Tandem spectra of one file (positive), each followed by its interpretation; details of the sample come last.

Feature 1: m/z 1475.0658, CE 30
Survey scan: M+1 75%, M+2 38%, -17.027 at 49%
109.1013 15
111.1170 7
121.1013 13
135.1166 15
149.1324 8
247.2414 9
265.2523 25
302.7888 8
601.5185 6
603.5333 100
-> Composition C81H154NO17P2+; not identified further. Some main peaks are unassigned, so the spectrum may be mixed. RT = 20.1 min

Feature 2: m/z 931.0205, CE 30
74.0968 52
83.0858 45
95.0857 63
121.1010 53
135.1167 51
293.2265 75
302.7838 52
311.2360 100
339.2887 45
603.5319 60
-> Formula: undetermined. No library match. RT = 20.0 min

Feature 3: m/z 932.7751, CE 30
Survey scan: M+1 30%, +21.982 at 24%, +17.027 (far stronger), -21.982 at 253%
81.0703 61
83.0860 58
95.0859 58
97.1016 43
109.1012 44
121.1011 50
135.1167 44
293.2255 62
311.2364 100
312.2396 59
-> Formula: undetermined. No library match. RT = 20.0 min

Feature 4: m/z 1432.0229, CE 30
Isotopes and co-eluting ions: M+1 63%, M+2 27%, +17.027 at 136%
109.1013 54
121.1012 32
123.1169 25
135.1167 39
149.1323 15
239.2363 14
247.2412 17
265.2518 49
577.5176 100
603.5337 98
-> Composition C79H149O17P2+; not identified further. RT = 19.9 min

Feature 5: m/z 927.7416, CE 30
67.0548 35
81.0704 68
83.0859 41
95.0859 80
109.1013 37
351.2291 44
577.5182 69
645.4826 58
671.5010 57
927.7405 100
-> Ion formula probably C59H100NaO6+. The spectrum may be mixed. RT = 20.0 min.
Peak assignments: 927.7405 precursor | 671.5010 C43H68NaO4+ | 577.5182 C35H70NaO4+ | 109.1013 C8H13+ | 95.0859 C7H11+ | 83.0859 C6H11+ | 81.0704 C6H9+ | 67.0548 C5H7+

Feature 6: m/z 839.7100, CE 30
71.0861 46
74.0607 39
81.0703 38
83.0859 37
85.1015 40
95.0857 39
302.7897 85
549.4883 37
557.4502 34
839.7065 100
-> Formula: undetermined. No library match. RT = 20.0 min

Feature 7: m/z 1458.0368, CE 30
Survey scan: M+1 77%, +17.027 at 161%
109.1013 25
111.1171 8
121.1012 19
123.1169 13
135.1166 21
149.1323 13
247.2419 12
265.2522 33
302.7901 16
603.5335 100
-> Composition C81H151O17P2+; not identified further. RT = 19.9 min.
Peak assignments: 265.2522 C18H33O+ | 247.2419 C18H31+ | 149.1323 C11H17+ | 135.1166 C10H15+ | 123.1169 C9H15+ | 121.1012 C9H13+ | 111.1171 C8H15+ | 109.1013 C8H13+

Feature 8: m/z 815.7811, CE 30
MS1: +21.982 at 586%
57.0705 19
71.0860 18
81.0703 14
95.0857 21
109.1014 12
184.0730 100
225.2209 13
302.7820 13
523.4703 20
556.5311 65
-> Formula: undetermined. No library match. RT = 20.0 min

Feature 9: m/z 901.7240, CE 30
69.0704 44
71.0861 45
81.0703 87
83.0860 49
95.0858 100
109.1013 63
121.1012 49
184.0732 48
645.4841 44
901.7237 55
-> Formula: undetermined. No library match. The spectrum may be mixed. RT = 20.0 min

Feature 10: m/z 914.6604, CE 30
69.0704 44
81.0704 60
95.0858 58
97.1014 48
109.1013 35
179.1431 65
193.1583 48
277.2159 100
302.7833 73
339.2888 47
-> Formula: undetermined. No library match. RT = 20.0 min

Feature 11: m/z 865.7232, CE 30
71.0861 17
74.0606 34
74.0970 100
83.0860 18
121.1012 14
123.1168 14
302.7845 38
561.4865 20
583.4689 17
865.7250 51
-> Composition C54H98NaO6+; not identified further. Another ion of the same compound would help confirm this. The spectrum may be mixed. RT = 20.0 min

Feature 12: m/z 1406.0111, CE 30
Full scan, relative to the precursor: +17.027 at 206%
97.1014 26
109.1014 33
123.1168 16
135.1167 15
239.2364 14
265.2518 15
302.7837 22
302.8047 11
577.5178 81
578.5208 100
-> Formula: undetermined. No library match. RT = 19.9 min

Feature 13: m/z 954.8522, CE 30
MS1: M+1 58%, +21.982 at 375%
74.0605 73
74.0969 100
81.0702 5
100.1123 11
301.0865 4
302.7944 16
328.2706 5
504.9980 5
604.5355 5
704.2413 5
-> Formula: undetermined. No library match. RT = 19.9 min

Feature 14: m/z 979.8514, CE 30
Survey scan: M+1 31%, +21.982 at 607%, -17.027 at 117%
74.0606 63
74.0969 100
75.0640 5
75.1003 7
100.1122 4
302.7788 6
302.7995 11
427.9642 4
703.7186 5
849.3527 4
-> Ion formula probably C63H112NO6+. The selected precursor is its M+1 isotope peak. RT = 20.0 min

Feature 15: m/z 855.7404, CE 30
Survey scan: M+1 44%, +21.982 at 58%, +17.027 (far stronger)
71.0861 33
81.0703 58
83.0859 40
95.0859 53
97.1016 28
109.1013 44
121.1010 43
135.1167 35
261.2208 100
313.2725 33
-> Ion formula probably C55H99O6+. A better scan would help confirm this. RT = 20.0 min.
Peak assignments: 135.1167 C10H15+ | 121.1010 C9H13+ | 109.1013 C8H13+ | 97.1016 C7H13+ | 95.0859 C7H11+ | 83.0859 C6H11+ | 81.0703 C6H9+ | 71.0861 C5H11+

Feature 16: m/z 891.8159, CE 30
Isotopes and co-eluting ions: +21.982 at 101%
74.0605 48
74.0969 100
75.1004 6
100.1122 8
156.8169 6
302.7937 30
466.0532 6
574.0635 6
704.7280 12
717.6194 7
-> Formula: undetermined. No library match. RT = 20.0 min

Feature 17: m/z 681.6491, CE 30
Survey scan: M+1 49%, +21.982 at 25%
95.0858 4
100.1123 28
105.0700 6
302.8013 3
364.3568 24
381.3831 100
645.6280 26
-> Composition C42H85N2O4+; not identified further. RT = 20.1 min

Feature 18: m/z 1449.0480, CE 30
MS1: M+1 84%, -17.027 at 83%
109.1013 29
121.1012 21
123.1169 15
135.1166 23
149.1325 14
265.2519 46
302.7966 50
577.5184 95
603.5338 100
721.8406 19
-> Composition C79H152NO17P2+; not identified further. Some main peaks are unassigned, so the spectrum may be mixed. RT = 20.0 min

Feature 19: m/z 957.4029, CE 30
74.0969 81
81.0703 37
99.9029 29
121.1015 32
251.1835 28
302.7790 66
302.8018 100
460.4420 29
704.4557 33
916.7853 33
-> Formula: undetermined. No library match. RT = 19.9 min

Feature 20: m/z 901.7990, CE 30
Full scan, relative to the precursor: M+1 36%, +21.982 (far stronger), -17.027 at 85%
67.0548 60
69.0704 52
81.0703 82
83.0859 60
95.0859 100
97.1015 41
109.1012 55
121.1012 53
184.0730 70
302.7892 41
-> Formula: undetermined. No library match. RT = 20.0 min

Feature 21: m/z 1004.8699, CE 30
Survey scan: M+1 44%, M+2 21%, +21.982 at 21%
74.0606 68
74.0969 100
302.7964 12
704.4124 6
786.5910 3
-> Formula: undetermined. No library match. RT = 19.9 min

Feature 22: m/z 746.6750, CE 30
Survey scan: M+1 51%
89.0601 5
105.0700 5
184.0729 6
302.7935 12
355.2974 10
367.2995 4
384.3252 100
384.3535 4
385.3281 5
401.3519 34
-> Formula: undetermined. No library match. RT = 20.0 min

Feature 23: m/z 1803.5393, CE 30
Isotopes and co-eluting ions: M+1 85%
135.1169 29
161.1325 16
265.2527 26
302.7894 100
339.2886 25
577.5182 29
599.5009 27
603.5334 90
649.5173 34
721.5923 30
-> Ion formula probably C116H204NO12+. Another ion of the same compound would help confirm this. Some main peaks are unassigned, so the spectrum may be mixed. RT = 19.9 min

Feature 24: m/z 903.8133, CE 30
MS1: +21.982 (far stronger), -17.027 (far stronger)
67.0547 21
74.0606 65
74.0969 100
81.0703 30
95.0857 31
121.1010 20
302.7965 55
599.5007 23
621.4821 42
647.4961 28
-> Ion formula probably C56H107N2O6+. Another ion of the same compound would help confirm this. RT = 20.1 min.
Peak assignments: 599.5007 C34H67N2O6+ | 121.1010 C9H13+ | 95.0857 C7H11+ | 81.0703 C6H9+ | 74.0969 C4H12N+ | 74.0606 C3H8NO+ | 67.0547 C5H7+

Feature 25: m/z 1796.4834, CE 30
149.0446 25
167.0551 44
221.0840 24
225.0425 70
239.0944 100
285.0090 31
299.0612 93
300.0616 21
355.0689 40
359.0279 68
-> Likely siloxane background ion. RT = 19.9 min

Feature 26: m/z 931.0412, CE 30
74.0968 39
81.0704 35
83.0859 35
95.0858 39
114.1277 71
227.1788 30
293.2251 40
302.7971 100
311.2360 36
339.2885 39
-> Formula: undetermined. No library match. RT = 20.0 min

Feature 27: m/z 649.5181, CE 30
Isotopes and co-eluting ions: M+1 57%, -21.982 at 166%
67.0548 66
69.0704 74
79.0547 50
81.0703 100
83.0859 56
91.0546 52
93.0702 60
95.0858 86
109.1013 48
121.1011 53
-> C43H69O4+; most likely C43H70O5 as [M+H-H2O]+. No structure assigned. Class: Glycerolipids. RT = 19.9 min.
Peak assignments: 121.1011 C9H13+ | 109.1013 C8H13+ | 95.0858 C7H11+ | 93.0702 C7H9+ | 91.0546 C7H7+ | 83.0859 C6H11+ | 81.0703 C6H9+ | 79.0547 C6H7+ | 69.0704 C5H9+ | 67.0548 C5H7+

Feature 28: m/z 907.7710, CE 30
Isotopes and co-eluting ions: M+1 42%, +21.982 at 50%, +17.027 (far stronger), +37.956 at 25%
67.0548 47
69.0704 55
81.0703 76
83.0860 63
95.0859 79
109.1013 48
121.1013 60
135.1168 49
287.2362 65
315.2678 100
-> Composition C59H103O6+; not identified further. RT = 20.0 min.
Peak assignments: 135.1168 C10H15+ | 121.1013 C9H13+ | 109.1013 C8H13+ | 95.0859 C7H11+ | 83.0860 C6H11+ | 81.0703 C6H9+ | 69.0704 C5H9+ | 67.0548 C5H7+

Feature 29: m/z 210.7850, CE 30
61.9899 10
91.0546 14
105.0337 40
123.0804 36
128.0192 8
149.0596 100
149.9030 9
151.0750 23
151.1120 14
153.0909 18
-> Formula: undetermined. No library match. The spectrum may be mixed. RT = 20.0 min

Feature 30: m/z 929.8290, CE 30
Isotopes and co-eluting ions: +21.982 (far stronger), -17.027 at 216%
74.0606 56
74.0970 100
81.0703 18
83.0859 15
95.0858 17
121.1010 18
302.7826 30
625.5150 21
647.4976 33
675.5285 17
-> Formula: undetermined. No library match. RT = 20.0 min

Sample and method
Mass spectrometer: Thermo Q Exactive HF-X Orbitrap
Run type: pooled QC
Method: data-dependent MS2, positive mode
This injection: material: Hep3B Cells; chromatography: Reversed phase; Thermo Accucore C30 (150 x 2.1mm,2.6um)
Study: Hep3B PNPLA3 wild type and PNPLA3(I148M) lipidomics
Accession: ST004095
